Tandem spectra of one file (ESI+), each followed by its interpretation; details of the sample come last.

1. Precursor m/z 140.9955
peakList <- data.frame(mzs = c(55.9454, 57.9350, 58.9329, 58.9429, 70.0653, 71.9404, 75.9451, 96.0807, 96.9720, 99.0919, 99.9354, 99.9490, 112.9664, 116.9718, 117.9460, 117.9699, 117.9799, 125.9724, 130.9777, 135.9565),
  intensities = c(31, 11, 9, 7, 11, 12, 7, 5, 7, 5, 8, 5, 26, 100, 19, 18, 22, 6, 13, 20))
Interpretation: Likely inorganic or metal-containing ion. (p = 0.80). Elutes at 1.0 min.

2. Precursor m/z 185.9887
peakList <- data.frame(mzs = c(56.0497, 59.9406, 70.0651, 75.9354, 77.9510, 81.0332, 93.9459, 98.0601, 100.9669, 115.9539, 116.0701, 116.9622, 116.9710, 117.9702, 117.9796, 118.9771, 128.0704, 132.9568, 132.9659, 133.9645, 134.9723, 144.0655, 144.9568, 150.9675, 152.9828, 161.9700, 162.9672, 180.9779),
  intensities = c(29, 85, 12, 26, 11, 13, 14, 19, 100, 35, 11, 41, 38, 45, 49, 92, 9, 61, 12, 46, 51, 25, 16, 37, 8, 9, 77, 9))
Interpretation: Likely inorganic or metal-containing ion. (p = 0.80). Elutes at 1.1 min.

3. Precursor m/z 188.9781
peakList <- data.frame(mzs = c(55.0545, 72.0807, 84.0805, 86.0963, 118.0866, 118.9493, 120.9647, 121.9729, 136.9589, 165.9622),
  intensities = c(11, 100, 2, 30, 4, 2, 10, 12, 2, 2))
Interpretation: No formula scored well. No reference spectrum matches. Elutes at 1.1 min.

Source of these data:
Species: Mus musculus
Instrument: Q Exactive
Preparation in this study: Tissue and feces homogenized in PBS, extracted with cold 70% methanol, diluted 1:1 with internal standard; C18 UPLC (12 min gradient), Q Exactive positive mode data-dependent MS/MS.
Material: kidney
Extract: 70% methanol
Genotype: Baat knockout
Title: BAAT knockout mouse metabolome
Tags: Mouse, bile acid, BAAT
